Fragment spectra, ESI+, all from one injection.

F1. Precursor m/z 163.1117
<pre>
- 139.9820 | 1000
- 163.1115 | 560 "precursor"
- 80.9455 | 413
- 116.9663 | 365
- 107.0858 | 311 "C8H11+ (loss of C3H4O)"
- 119.0856 | 294 "C9H11+ (loss of C2H4O)"
- 93.0703 | 254 "C7H9+ (loss of C4H6O)"
- 121.1012 | 206
- 105.0700 | 156 "C8H9+ (loss of C3H6O)"
- 107.0494 | 150 "C7H7O+ (loss of C4H8)"
- 137.0960 | 149 "C9H13O+ (loss of C2H2)"
- 109.1014 | 145 "C8H13+ (loss of C3H2O)"
- 81.0704 | 133 "C6H9+ (loss of C5H6O)"
- 79.0547 | 132 "C6H7+ (loss of C5H8O)"
- 91.0546 | 127 "C7H7+ (loss of C4H8O)"
- 67.0548 | 123 "C5H7+ (loss of C6H8O)"
- 98.9559 | 122
- 55.0185 | 121 "C3H3O+"
- 145.1012 | 120
- 95.0859 | 119 "C7H11+ (loss of C4H4O)"
- 123.0805 | 118 "C8H11O+ (loss of C3H4)"
- 147.0803 | 113 "C10H11O+ (loss of CH4)"
- 140.9824 | 101
- 135.0805 | 98 "C9H11O+ (loss of C2H4)"
- 135.1166 | 96 "C10H15+ (loss of CO)"
- 121.0649 | 91 "C8H9O+ (loss of C3H6)"
- 95.0495 | 79 "C6H7O+ (loss of C5H8)"
- 105.0336 | 70 "C7H5O+ (loss of C4H10)"
- 141.9807 | 69
- 117.0700 | 66 "C9H9+ (loss of C2H6O)"
- 141.9698 | 65
- 109.0652 | 58 "C7H9O+ (loss of C4H6)"
- 69.0703 | 51 "C5H9+ (loss of C6H6O)"
- 147.1168 | 50
- 55.0549 | 48 "C4H7+"
- 146.0812 | 48
</pre>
Ion formula probably C11H15O+. Estimated probability 0.84. Retention 199 s.

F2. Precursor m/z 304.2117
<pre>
- 132.1020 | 1000 "C6H14NO2+"
- 246.2216 | 516
- 199.1322 | 272 "C11H19O3+"
- 212.1432 | 150
- 114.0916 | 111 "C6H12NO+"
- 243.1381 | 110
- 276.1598 | 101
- 70.0658 | 98 "C4H8N+"
- 247.2253 | 94
- 74.0970 | 92 "C4H12N+"
- 88.0762 | 74 "C4H10NO+"
- 95.0859 | 72 "C7H11+"
- 133.1059 | 67
- 260.2006 | 60
- 107.0858 | 60 "C8H11+"
- 261.1494 | 56
- 119.0856 | 55 "C9H11+"
- 201.1272 | 48 "C14H17O+"
- 93.0704 | 47 "C7H9+"
- 121.1014 | 46
- 159.1164 | 46
- 81.0703 | 46 "C6H9+"
- 199.1124 | 45
- 233.1170 | 44
- 131.0853 | 43
- 109.1016 | 43 "C8H13+"
- 105.0702 | 42 "C8H9+"
- 215.1424 | 42 "C15H19O+ (loss of H11NO4)"
- 155.1068 | 39
- 288.1609 | 37
- 213.1472 | 35
- 85.0655 | 35
- 109.0650 | 34
- 145.1012 | 34
- 173.1315 | 34
- 197.1334 | 34
</pre>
Ion formula probably C15H30NO5+. Estimated probability 0.63. Retention 192 s.

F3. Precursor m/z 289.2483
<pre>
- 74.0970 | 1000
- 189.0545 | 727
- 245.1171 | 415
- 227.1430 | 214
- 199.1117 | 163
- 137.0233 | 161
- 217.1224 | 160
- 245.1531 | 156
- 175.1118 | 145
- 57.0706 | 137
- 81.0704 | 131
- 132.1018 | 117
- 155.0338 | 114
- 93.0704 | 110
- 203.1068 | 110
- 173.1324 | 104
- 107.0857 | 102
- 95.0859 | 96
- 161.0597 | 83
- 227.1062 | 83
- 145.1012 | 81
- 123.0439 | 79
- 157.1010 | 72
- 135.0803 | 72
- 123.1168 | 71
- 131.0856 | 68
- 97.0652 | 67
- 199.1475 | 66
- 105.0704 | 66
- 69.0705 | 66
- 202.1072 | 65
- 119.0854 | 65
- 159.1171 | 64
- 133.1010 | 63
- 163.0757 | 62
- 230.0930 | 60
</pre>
Ion formula probably C15H33N2O3+. Another ion of the same compound would help confirm this. Some main peaks are unassigned, so the spectrum may be mixed. Retention 206 s.

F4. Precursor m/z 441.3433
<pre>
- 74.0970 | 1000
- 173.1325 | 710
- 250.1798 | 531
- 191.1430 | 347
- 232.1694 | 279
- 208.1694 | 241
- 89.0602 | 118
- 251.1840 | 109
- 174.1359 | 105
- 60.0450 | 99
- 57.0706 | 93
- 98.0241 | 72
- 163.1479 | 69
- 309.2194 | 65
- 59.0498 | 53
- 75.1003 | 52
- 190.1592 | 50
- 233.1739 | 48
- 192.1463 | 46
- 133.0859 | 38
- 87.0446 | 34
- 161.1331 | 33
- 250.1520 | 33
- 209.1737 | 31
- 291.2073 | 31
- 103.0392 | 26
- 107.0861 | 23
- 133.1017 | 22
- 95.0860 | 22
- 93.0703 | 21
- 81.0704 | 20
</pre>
Low-mass fragments fit 173.1325 C13H17+, 163.1479 C12H19+, 98.0241 C4H4NO2+, 89.0602 C4H9O2+, 74.0970 C4H12N+. Formula candidates: C23H45N4O4+, score 0.36. Retention 206 s.

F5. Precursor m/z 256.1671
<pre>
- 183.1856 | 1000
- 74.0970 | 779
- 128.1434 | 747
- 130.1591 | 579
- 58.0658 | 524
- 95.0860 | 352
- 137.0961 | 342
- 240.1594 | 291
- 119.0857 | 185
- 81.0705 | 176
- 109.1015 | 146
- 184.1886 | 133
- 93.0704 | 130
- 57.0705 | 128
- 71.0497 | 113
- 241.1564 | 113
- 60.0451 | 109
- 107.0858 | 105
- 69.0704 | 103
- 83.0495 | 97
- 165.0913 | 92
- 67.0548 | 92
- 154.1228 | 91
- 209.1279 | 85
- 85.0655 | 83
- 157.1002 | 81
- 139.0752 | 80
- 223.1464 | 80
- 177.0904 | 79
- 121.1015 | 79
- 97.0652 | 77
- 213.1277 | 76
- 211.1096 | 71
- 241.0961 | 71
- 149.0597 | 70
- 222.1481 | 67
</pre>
Low-mass fragments fit 165.0913 C10H13O2+, 154.1228 C9H16NO+, 137.0961 C9H13O+, 130.1591 C8H20N+, 128.1434 C8H18N+, 119.0857 C9H11+, 109.1015 C8H13+, 107.0858 C8H11+, 97.0652 C6H9O+, 95.0860 C7H11+, 93.0704 C7H9+, 83.0495 C5H7O+, 81.0705 C6H9+, 74.0970 C4H12N+, 71.0497 C4H7O+, 69.0704 C5H9+, 67.0548 C5H7+. Retention 191 s.

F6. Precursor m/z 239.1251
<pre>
- 239.1252 | 1000 "precursor"
- 95.0860 | 284 "C7H11+"
- 99.0446 | 265 "C5H7O2+"
- 107.0859 | 263 "C8H11+"
- 81.0704 | 263 "C6H9+"
- 121.1013 | 220
- 93.0704 | 210 "C7H9+"
- 123.0806 | 209 "C8H11O+"
- 119.0858 | 195 "C9H11+"
- 163.1113 | 183 "C11H15O+ (loss of H5NaO3)"
- 109.0649 | 178 "C7H9O+"
- 133.1013 | 173
- 105.0701 | 172 "C8H9+"
- 109.1015 | 168 "C8H13+"
- 71.0499 | 159 "C4H7O+"
- 111.0806 | 156 "C7H11O+"
- 69.0705 | 156 "C5H9+"
- 137.0964 | 149 "C9H13O+"
- 97.0652 | 145 "C6H9O+"
- 95.0495 | 142 "C6H7O+"
- 58.0659 | 136
- 135.1168 | 129 "C10H15+"
- 145.1010 | 123
- 83.0496 | 116 "C5H7O+"
- 67.0549 | 113 "C5H7+"
- 135.0805 | 104 "C9H11O+"
- 159.1167 | 103
- 147.1167 | 103
- 79.0547 | 102 "C6H7+"
- 127.0755 | 101 "C7H11O2+"
- 91.0546 | 98 "C7H7+"
- 193.1225 | 96
- 179.1059 | 96
- 175.1117 | 94
- 89.0600 | 93 "C4H9O2+"
- 161.0958 | 91 "C11H13O+ (loss of H7NaO3)"
</pre>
Ion formula probably C11H20NaO4+. This spectrum alone may not be enough to confirm it. Estimated probability 0.74. Retention 199 s.

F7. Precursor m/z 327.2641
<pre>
- 74.0970 | 1000 "C4H12N+"
- 57.0705 | 90 "C4H9+"
- 300.1956 | 84
- 75.1003 | 36
- 159.1168 | 28
- 107.0857 | 26
- 81.0704 | 25
- 95.0495 | 23
- 123.1167 | 23
- 60.0451 | 21
- 93.0705 | 21
- 95.0860 | 20
</pre>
Ion formula probably C18H35N2O3+. Another ion of the same compound would help confirm this. Estimated probability 0.88. Retention 196 s.

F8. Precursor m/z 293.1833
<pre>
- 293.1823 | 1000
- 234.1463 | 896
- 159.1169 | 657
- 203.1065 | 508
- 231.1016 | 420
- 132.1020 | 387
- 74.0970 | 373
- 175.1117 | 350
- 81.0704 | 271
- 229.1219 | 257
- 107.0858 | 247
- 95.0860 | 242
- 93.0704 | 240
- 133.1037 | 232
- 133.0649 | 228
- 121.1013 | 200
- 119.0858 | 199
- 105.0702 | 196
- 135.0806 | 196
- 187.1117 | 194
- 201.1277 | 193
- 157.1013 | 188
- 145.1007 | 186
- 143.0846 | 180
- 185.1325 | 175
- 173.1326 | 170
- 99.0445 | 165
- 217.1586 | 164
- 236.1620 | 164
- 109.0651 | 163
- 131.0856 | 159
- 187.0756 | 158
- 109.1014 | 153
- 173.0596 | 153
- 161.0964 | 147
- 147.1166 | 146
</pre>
Low-mass fragments fit 132.1020 C6H14NO2+, 109.1014 C8H13+, 109.0651 C7H9O+, 107.0858 C8H11+, 99.0445 C5H7O2+, 95.0860 C7H11+, 93.0704 C7H9+, 81.0704 C6H9+, 74.0970 C4H12N+. Retention 194 s.

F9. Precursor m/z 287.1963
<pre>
- 74.0970 | 1000 "C4H12N+"
- 168.1382 | 650 "C10H18NO+"
- 186.1488 | 445 "C10H20NO2+"
- 210.1489 | 271 "C12H20NO2+ (loss of C2H7NO2)"
- 57.0706 | 91 "C4H9+"
- 169.1414 | 89
- 95.0859 | 84 "C7H11+"
- 81.0703 | 81 "C6H9+"
- 161.0597 | 77
- 107.0858 | 70 "C8H11+"
- 205.0430 | 62
- 133.1013 | 61
- 187.1512 | 59
- 211.1514 | 57
- 123.1170 | 54 "C9H15+"
- 145.1013 | 53
- 272.1089 | 50
- 105.0703 | 46 "C8H9+"
- 93.0702 | 45 "C7H9+"
- 119.0857 | 42 "C9H11+"
- 147.0795 | 42
- 243.1375 | 42
- 109.0651 | 40 "C7H9O+"
- 85.0653 | 39
- 183.1163 | 39
- 121.1014 | 38
- 173.0961 | 38
- 157.1013 | 37
- 131.0856 | 37
- 139.1116 | 37
- 187.1103 | 36
- 71.0497 | 35
- 143.0844 | 35
- 60.0451 | 35
- 161.0956 | 34
- 185.1313 | 33
</pre>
Ion formula probably C14H27N2O4+. Estimated probability 0.65. Retention 206 s.

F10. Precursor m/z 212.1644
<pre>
- 170.1538 | 1000 "C10H20NO+ (loss of C2H2O)"
- 186.0911 | 417
- 95.0859 | 157 "C7H11+"
- 171.1573 | 124
- 93.0703 | 92 "C7H9+"
- 135.1167 | 89 "C10H15+ (loss of C2H7NO2)"
- 81.0704 | 77 "C6H9+"
- 107.0859 | 73 "C8H11+"
- 71.0497 | 51 "C4H7O+"
- 187.0945 | 48
- 88.0761 | 46 "C4H10NO+"
- 185.1322 | 45
- 67.0549 | 43 "C5H7+"
- 69.0704 | 40 "C5H9+"
- 57.0342 | 39
- 109.1012 | 38
- 152.1430 | 37
- 154.1587 | 36
- 141.0000 | 33
- 157.1012 | 33
- 185.0818 | 31
- 79.0547 | 29
- 97.0649 | 28
- 119.0858 | 28
- 95.0498 | 27
- 159.1166 | 27
- 171.1168 | 27
- 131.0855 | 26
- 167.1064 | 25
- 56.0502 | 24
- 109.0653 | 24
- 83.0862 | 24
- 135.0807 | 24
- 143.0854 | 24
- 60.0450 | 23
- 149.0961 | 22
</pre>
C12H22NO2+; most likely C12H21NO2 as [M+H]+. No structure assigned. Estimated probability 0.82. Retention 193 s.

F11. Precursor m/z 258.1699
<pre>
- 58.0658 | 1000 "C3H8N+"
- 95.0859 | 587 "C7H11+"
- 137.0961 | 500 "C9H13O+"
- 240.1588 | 461 "C13H22NO3+ (loss of H2O)"
- 109.1015 | 277 "C8H13+"
- 119.0857 | 272 "C9H11+"
- 209.1286 | 208
- 93.0702 | 199 "C7H9+"
- 121.1014 | 197
- 81.0704 | 184 "C6H9+"
- 241.1569 | 164
- 76.0763 | 159 "C3H10NO+"
- 107.0858 | 148 "C8H11+"
- 145.1015 | 141
- 157.0984 | 136
- 213.1269 | 135
- 222.1495 | 127 "C13H20NO2+ (loss of 2 H2O)"
- 74.0969 | 122 "C4H12N+"
- 242.1751 | 119
- 159.1168 | 118
- 155.1063 | 115 "C9H15O2+"
- 165.0910 | 115 "C10H13O2+ (loss of C3H11NO2)"
- 159.0803 | 114 "C11H11O+ (loss of C2H13NO3)"
- 143.0859 | 111 "C11H11+"
- 67.0548 | 110 "C5H7+"
- 215.1066 | 110
- 215.1432 | 102
- 201.0911 | 101
- 187.1124 | 99 "C13H15O+ (loss of H9NO3)"
- 227.1373 | 99
- 171.1168 | 98
- 131.0857 | 94
- 69.0705 | 93 "C5H9+"
- 173.0960 | 92 "C12H13O+ (loss of CH11NO3)"
- 85.0651 | 89 "C5H9O+"
- 201.1284 | 89
</pre>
Ion formula probably C13H24NO4+. Estimated probability 0.88. Retention 197 s.

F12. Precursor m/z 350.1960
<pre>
- 350.1958 | 1000 "precursor"
- 74.0970 | 379 "C4H12N+"
- 199.1481 | 244 "C15H19+"
- 245.1532 | 198 "C16H21O2+"
- 60.0451 | 132 "C2H6NO+"
- 227.1430 | 103 "C16H19O+"
- 143.0853 | 67 "C11H11+"
- 189.0909 | 57 "C12H13O2+"
- 159.1166 | 57
- 273.1483 | 53 "C17H21O3+ (loss of C2H7NO2)"
- 107.0857 | 49 "C8H11+"
- 119.0855 | 48 "C9H11+"
- 121.1014 | 45
- 57.0707 | 44 "C4H9+"
- 201.1634 | 44 "C15H21+"
- 246.1573 | 44
- 105.0701 | 43 "C8H9+"
- 200.1518 | 42
- 93.0704 | 42 "C7H9+"
- 95.0857 | 41 "C7H11+"
- 145.1015 | 41
- 109.1013 | 37 "C8H13+"
- 81.0705 | 37 "C6H9+"
- 277.1441 | 36 "C16H21O4+ (loss of C3H7NO)"
- 97.0653 | 35 "C6H9O+"
- 131.0856 | 35
- 133.1011 | 35
- 147.0804 | 35 "C10H11O+"
- 187.1118 | 34 "C13H15O+"
- 59.0498 | 34 "C3H7O+"
- 157.1011 | 34 "C12H13+"
- 109.0649 | 32 "C7H9O+"
- 95.0497 | 32 "C6H7O+"
- 85.0653 | 32 "C5H9O+"
- 175.1117 | 32 "C12H15O+"
- 209.1334 | 30 "C16H17+"
</pre>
Ion formula probably C19H28NO5+. Estimated probability 0.84. Retention 204 s.

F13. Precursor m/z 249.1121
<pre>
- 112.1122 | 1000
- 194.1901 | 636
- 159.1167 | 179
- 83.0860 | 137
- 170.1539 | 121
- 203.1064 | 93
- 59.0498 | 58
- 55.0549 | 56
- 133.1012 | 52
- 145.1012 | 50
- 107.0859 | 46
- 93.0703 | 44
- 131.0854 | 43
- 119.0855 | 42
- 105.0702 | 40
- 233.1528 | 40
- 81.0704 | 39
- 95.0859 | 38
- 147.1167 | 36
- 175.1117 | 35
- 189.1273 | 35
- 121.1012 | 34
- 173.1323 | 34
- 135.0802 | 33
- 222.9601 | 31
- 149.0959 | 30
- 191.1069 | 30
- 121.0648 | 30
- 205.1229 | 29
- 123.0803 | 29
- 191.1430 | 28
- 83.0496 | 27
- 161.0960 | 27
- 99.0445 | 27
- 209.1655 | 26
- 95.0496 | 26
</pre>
Ion formula probably C14H17O4+. Some main peaks are unassigned, so the spectrum may be mixed. Retention 198 s.

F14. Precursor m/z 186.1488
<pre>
- 168.1382 | 1000 "C10H18NO+ (loss of H2O)"
- 56.0502 | 340 "C3H6N+"
- 81.0704 | 307 "C6H9+"
- 67.0548 | 199 "C5H7+"
- 186.1489 | 182 "precursor"
- 133.1012 | 145
- 91.0547 | 131 "C7H7+ (loss of C3H13NO2)"
- 105.0702 | 129 "C8H9+ (loss of C2H11NO2)"
- 55.9351 | 127
- 161.0961 | 113
- 169.1420 | 107
- 145.1012 | 106
- 131.0853 | 96
- 55.0549 | 90 "C4H7+"
- 123.1168 | 80 "C9H15+ (loss of CH5NO2)"
- 69.0705 | 76 "C5H9+"
- 107.0856 | 72 "C8H11+ (loss of C2H9NO2)"
- 119.0857 | 70 "C9H11+ (loss of CH9NO2)"
- 147.0806 | 69
- 143.0855 | 66
- 159.1166 | 63
- 109.1016 | 62 "C8H13+ (loss of C2H7NO2)"
- 181.9504 | 58
- 105.9349 | 57
- 128.9508 | 57
- 85.0653 | 55 "C5H9O+"
- 163.9403 | 51
- 83.0860 | 51 "C6H11+"
- 71.0497 | 50 "C4H7O+"
- 113.9637 | 49
- 93.0703 | 48 "C7H9+ (loss of C3H11NO2)"
- 79.0547 | 46 "C6H7+"
- 95.0860 | 45 "C7H11+ (loss of C3H9NO2)"
- 70.0657 | 40 "C4H8N+"
- 118.9430 | 39
- 167.0554 | 38
</pre>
C10H20NO2+; most likely C10H19NO2 as [M+H]+. No structure assigned. Estimated probability 0.79. Retention 200 s.
Possible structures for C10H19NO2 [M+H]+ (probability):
- Atagabalin, CC1CC(CN)(CC(=O)O)CC1C (0.08)
- 10-iminodecanoic acid, N=CCCCCCCCCC(=O)O (0.08)
- something else (0.84)

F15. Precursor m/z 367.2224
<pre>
- 74.0970 | 1000 "C4H12N+"
- 249.1481 | 509 "C15H21O3+"
- 60.0450 | 496 "C2H6NO+"
- 173.1324 | 296 "C13H17+"
- 203.1429 | 161 "C14H19O+"
- 191.1428 | 139 "C13H19O+"
- 250.1802 | 115 "C15H24NO2+"
- 81.0340 | 112 "C5H5O+"
- 208.1692 | 108 "C13H22NO+"
- 95.0495 | 91 "C6H7O+"
- 250.1514 | 83
- 244.1690 | 82 "C16H22NO+"
- 57.0705 | 81 "C4H9+"
- 308.1860 | 76 "C17H26NO4+ (loss of C2H5NO)"
- 285.1850 | 73
- 159.1167 | 72
- 232.1686 | 69
- 266.1743 | 66
- 185.1324 | 60 "C14H17+"
- 290.1757 | 59 "C17H24NO3+ (loss of C2H7NO2)"
- 121.1011 | 58
- 107.0861 | 57 "C8H11+"
- 109.1016 | 54 "C8H13+"
- 229.1581 | 53 "C16H21O+"
- 147.1167 | 53
- 331.1906 | 53
- 289.1784 | 53
- 161.1324 | 53 "C12H17+"
- 95.0860 | 52 "C7H11+"
- 105.0704 | 51 "C8H9+"
- 267.1753 | 50
- 133.1013 | 47
- 248.1647 | 47 "C15H22NO2+"
- 243.1748 | 47 "C17H23O+"
- 109.0650 | 47 "C7H9O+"
- 80.0501 | 47 "C5H6N+"
</pre>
Ion formula probably C19H31N2O5+. Another ion of the same compound would help confirm this. Estimated probability 0.77. Retention 205 s.

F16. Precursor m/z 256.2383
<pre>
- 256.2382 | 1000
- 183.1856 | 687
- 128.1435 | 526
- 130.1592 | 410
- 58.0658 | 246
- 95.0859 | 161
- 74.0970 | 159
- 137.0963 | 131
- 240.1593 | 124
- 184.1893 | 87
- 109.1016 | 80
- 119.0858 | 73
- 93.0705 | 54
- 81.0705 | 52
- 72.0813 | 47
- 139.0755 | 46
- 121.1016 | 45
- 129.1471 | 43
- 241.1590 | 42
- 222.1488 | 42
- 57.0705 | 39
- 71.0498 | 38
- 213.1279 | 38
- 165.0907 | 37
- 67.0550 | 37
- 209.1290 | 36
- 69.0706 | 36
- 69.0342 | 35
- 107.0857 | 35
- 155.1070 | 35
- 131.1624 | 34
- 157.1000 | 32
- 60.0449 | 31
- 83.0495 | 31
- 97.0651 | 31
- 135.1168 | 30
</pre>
Formula candidates: C14H30N3O+, score 0.54. If right, neutral C14H29N3O, [M+H]+. Under C14H30N3O+: fragment formulas: 183.1856 C11H23N2+, 137.0963 C9H13O+, 135.1168 C10H15+, 130.1592 C8H20N+, 128.1435 C8H18N+, 119.0858 C9H11+, 109.1016 C8H13+, 107.0857 C8H11+, 97.0651 C6H9O+, 95.0859 C7H11+, 93.0705 C7H9+, 83.0495 C5H7O+, 81.0705 C6H9+, 74.0970 C4H12N+, 72.0813 C4H10N+, 71.0498 C4H7O+, 69.0706 C5H9+, 69.0342 C4H5O+, 67.0550 C5H7+, 60.0449 C2H6NO+, 58.0658 C3H8N+, 57.0705 C4H9+. Retention 192 s.

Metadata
Source given for the study: environmental samples
Acquired on: Q Exactive HF
Preparation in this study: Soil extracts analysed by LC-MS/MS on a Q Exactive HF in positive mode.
Material: forest soil
Setting: forest
Method: positive mode LC-MS/MS, Q Exactive HF
Data set: Tuebingen Forest Soil Meta-Metabolome
Accession: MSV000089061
